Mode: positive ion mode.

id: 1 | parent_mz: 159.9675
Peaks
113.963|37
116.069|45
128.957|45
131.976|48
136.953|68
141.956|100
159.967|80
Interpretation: Reads as inorganic or metal-containing ion. A better scan would help confirm this. It comes off at 50 s.

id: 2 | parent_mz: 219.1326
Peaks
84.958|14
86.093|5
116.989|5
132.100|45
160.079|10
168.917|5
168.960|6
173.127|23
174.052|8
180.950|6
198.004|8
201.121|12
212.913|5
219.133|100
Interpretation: [M+H]+ of C9H18N2O4; a weak lead is Serylleucine, CC(C)CC(NC(=O)C(N)CO)C(=O)O or something close to it. It comes off at 54 s.

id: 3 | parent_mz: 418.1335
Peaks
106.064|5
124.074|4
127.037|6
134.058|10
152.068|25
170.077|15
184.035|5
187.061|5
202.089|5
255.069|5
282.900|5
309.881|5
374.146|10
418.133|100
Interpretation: Tentative composition C17H24NO11+. A better scan would help confirm this. It comes off at 54 s.

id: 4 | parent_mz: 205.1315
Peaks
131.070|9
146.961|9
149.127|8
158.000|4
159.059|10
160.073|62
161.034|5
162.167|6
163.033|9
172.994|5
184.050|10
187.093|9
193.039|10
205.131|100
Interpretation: Tentative composition C12H17N2O+. A better scan would help confirm this. It comes off at 55 s.

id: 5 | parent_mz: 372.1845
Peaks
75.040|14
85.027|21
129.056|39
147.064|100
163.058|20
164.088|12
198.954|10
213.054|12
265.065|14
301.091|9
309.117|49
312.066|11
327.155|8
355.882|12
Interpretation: Tentative composition C14H30NO10+. It comes off at 60 s.
Peak formulas, by exact mass: 85.027: C4H5O2+; 147.064: C6H11O4+; 163.058: C6H11O5+; 309.117: C12H21O9+ loss of C2H9NO

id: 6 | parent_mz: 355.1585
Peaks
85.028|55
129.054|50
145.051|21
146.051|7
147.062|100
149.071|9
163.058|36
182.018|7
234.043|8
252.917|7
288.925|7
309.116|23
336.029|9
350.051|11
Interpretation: C14H27O10+; most likely C14H26O10 as [M+H]+. No structure assigned. It comes off at 61 s.
Peak formulas, by exact mass: 85.028: C4H5O2+; 129.054: C6H9O3+; 163.058: C6H11O5+ loss of C8H16O5; 309.116: C12H21O9+ loss of C2H6O
Chance of each structure for C14H26O10 [M+H]+: Ethyl rutinoside, CCOC1OC(COC2OC(C)C(O)C(O)C2O)C(O)C(O)C1O: 0.32; 3,6-di-O-methyl-glucopyranosyl-(1->4)-rhamnopyranose, COCC1OC(OC2C(C)OC(O)C(O)C2O)C(O)C(OC)C1O: 0.06; CCOC1OC(CO)C(O)CC1OC1OC(CO)C(O)C(O)C1O: 0.05; something else: 0.57

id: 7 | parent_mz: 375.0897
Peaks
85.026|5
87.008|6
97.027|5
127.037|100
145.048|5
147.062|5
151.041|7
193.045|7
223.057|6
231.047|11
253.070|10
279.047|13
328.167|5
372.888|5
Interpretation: C15H19O11+; most likely C15H18O11 as [M+H]+. No structure assigned. It comes off at 64 s.
Peak formulas, by exact mass: 87.008: C3H3O3+; 97.027: C5H5O2+; 127.037: C6H7O3+; 145.048: C6H9O4+; 223.057: C11H11O5+ loss of C4H8O6; 231.047: C9H11O7+ loss of C6H8O4; 253.070: C12H13O6+ loss of C3H6O5; 279.047: C13H11O7+ loss of C2H8O4

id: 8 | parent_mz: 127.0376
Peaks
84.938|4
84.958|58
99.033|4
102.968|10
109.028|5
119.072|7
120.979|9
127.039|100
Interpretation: Tentative composition C6H7O3+. May be an in-source fragment. It comes off at 65 s.

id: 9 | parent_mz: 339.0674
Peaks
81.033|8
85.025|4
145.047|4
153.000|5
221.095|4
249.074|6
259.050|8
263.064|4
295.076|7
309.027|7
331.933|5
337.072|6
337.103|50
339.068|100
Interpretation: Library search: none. Formula: undetermined. Losses from the precursor: CO2 to 295.076. It comes off at 65 s.

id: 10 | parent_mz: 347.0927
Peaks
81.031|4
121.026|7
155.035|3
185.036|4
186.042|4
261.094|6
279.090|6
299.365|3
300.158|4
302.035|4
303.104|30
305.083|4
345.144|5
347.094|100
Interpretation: Tentative composition C12H20NaO10+. A better scan would help confirm this. It comes off at 65 s.

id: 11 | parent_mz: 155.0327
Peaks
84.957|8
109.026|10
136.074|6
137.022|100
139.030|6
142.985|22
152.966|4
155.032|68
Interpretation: C7H7O4+; most likely C7H6O4 as [M+H]+. No structure assigned. A better scan would help confirm this. It comes off at 66 s.
Peak formulas, by exact mass: 137.022: C7H5O3+ loss of H2O; 155.032: precursor
Chance of each structure for C7H6O4 [M+H]+: 2,5-dihydroxybenzoic acid, O=C(O)c1cc(O)ccc1O: 0.08; 2,3-Dihydroxybenzoic acid, O=C(O)c1cccc(O)c1O: 0.07; 2,4-Dihydroxybenzoic acid, O=C(O)c1ccc(O)cc1O: 0.06; 2,6-Dihydroxybenzoic acid, O=C(O)c1c(O)cccc1O: 0.03; something else: 0.76

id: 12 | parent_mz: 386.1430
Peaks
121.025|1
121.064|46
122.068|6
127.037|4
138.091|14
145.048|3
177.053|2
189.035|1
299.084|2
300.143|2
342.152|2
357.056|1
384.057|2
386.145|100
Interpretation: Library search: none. Formula: undetermined. Small ions: 138.091 C8H12NO+. It comes off at 66 s.

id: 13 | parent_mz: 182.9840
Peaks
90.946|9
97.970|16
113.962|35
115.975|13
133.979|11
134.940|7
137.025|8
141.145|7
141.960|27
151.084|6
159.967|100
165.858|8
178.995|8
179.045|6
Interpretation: Reads as inorganic or metal-containing ion. It comes off at 69 s.

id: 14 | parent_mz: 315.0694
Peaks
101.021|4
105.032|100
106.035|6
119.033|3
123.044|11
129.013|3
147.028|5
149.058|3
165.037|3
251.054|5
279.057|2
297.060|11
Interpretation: [M+H]+ of C13H14O9; best candidate, uncertain: 2-benzoyloxy-3,4,5-trihydroxyhexanedioic acid, O=C(OC(C(=O)O)C(O)C(O)C(O)C(=O)O)c1ccccc1. It comes off at 73 s.
Peak formulas, by exact mass: 101.021: C4H5O3+; 105.032: C7H5O+; 123.044: C7H7O2+ loss of C6H8O7; 147.028: C5H7O5+ loss of C8H8O4; 251.054: C12H11O6+ loss of CH2O2 + H2O; 297.060: C13H13O8+ loss of H2O
Chance of each structure for C13H14O9 [M+H]+: 2-benzoyloxy-3,4,5-trihydroxyhexanedioic acid, O=C(OC(C(=O)O)C(O)C(O)C(O)C(=O)O)c1ccccc1: 0.65; something else: 0.35

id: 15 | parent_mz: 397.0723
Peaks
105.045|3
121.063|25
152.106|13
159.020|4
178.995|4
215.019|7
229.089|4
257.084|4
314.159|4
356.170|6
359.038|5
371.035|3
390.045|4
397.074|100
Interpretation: Tentative composition C15H18NaO11+. This ion alone may not settle the call. It comes off at 73 s.

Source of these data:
Organism: Citrus sinensis
Mass spectrometer: maXis 4G
Preparation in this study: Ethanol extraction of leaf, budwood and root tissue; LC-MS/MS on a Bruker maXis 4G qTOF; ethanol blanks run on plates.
Material: Leaf
Extract: ethanol
Health: Survivor
Disease rating: 2.5
Strain: Parson Brown scion
Genotype: rootstock Sour Orange
Setting: orchard grove
Project: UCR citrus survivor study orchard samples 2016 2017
Keywords: citrus, HLB, greening, leaf, orange, orchard
